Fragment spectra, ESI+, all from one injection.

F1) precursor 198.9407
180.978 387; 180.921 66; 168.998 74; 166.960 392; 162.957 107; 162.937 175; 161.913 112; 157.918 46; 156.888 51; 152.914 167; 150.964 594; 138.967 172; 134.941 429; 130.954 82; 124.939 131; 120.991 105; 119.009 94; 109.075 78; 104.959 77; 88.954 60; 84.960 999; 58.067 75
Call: Reads as inorganic or metal-containing ion. Observed at 2.8 min.

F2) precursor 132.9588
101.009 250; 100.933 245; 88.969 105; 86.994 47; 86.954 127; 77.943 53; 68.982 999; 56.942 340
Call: Reads as inorganic or metal-containing ion. Observed at 2.6 min.

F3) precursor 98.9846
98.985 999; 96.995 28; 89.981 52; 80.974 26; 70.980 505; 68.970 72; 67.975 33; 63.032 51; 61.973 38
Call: Reads as inorganic or metal-containing ion. Observed at 3.4 min.

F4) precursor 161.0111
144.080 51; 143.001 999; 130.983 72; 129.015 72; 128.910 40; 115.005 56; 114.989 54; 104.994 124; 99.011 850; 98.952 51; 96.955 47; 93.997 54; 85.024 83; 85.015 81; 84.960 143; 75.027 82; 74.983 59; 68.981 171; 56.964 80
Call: Reads as metal adduct ion. Observed at 3.1 min.

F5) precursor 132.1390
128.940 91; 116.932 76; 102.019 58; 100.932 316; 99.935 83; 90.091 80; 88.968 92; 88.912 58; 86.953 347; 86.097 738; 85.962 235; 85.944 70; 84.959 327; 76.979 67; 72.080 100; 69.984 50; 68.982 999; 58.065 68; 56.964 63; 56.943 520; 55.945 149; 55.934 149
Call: Tentative composition C7H18NO+. Some main peaks are unassigned, so the spectrum may be mixed. Observed at 3.5 min.

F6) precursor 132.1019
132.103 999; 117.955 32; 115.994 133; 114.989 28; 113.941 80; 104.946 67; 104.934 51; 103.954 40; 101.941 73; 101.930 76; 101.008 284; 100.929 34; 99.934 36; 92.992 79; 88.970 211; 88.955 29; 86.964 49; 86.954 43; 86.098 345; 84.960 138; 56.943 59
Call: C6H14NO2+; most likely C6H13NO2 as [M+H]+. No structure assigned. Observed at 2.8 min.

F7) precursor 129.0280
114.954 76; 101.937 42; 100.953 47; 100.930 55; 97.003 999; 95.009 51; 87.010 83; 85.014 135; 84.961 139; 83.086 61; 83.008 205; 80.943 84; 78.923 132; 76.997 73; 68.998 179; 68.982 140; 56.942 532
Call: Reads as inorganic or metal-containing ion. A better scan would help confirm this. Observed at 3.5 min.

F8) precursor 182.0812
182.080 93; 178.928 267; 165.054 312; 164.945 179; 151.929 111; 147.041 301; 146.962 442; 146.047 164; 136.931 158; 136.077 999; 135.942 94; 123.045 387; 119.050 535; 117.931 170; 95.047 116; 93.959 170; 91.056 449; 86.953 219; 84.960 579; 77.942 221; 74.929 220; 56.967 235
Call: C9H12NO3+; most likely C9H11NO3 as [M+H]+. No structure assigned. Observed at 2.9 min.

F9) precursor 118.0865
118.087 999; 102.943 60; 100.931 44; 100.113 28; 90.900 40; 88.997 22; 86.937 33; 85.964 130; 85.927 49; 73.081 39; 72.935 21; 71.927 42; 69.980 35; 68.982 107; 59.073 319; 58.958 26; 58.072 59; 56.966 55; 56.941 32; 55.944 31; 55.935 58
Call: Tentative composition C5H12NO2+. Observed at 2.3 min.

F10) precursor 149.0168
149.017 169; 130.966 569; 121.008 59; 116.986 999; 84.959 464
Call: Reads as inorganic or metal-containing ion. Observed at 3.2 min.

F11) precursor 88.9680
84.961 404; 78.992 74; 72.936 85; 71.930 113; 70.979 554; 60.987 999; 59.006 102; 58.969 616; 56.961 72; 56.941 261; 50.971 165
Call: Reads as inorganic or metal-containing ion. Observed at 2.7 min.

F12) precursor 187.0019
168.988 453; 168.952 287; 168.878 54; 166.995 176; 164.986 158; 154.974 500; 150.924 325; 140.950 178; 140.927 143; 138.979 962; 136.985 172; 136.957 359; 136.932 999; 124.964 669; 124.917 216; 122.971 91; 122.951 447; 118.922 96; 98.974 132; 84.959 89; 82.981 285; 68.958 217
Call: Tentative composition C3H8O7P+. A better scan would help confirm this. Some main peaks are unassigned, so the spectrum may be mixed. Observed at 2.4 min.

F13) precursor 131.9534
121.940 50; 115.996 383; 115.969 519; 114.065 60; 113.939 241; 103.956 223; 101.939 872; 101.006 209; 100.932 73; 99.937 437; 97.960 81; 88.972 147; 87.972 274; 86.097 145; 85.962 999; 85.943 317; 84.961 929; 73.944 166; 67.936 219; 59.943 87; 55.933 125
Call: Reads as inorganic or metal-containing ion. Observed at 3.3 min.

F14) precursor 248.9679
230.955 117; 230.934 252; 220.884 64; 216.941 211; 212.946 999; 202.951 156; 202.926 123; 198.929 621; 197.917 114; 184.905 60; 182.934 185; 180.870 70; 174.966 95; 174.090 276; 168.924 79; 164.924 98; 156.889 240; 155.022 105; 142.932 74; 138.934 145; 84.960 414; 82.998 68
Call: Reads as inorganic or metal-containing ion. A better scan would help confirm this. Observed at 2.3 min.

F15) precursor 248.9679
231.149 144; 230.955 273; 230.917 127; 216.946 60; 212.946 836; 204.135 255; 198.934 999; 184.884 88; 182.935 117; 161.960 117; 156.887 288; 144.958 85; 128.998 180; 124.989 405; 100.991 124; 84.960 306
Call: Reads as inorganic or metal-containing ion. Observed at 3.3 min.

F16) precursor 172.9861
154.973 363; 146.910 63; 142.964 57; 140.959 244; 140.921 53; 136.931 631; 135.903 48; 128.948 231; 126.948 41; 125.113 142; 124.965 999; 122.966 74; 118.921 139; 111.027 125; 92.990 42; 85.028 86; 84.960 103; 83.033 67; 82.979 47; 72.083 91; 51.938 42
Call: Reads as inorganic or metal-containing ion. Observed at 2.3 min.

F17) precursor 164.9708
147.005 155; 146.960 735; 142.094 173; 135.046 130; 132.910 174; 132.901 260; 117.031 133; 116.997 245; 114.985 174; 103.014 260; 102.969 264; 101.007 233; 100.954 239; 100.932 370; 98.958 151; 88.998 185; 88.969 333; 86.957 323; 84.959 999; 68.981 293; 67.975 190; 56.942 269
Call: Reads as inorganic or metal-containing ion. Observed at 3.3 min.

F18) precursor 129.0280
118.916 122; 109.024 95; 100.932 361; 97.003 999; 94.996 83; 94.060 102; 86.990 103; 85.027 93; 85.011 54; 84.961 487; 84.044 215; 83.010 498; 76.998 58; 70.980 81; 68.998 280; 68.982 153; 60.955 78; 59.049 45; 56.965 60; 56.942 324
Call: Reads as inorganic or metal-containing ion. A better scan would help confirm this. Observed at 2.5 min.

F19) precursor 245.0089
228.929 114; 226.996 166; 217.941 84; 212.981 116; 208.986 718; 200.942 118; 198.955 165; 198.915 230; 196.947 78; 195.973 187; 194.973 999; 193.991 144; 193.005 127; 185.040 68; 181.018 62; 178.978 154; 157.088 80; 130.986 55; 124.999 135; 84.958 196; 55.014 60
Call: Neutral losses: H2O to 226.996, CH4O to 212.981, 2 H2O to 208.986. Tentative formulas, best first: C10H7ClN2NaO2+, score 0.10. Observed at 3.2 min.

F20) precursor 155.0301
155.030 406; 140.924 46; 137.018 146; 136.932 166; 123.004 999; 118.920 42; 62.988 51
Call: Neutral losses: H2O to 137.018, CH4O to 123.004. Observed at 3.4 min.

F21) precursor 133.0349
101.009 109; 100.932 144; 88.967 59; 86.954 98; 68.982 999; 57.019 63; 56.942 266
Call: Reads as magnesium adduct ion (MgC3H9O4+). Observed at 2.7 min.

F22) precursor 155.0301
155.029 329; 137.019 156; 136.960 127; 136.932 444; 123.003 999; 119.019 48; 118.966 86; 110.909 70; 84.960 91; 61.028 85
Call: Neutral losses: H2O to 137.019, CH4O to 123.003. Observed at 2.6 min.

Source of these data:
MS platform: 6545 Q-TOF LC/MS
Sample: run type: blank
Project: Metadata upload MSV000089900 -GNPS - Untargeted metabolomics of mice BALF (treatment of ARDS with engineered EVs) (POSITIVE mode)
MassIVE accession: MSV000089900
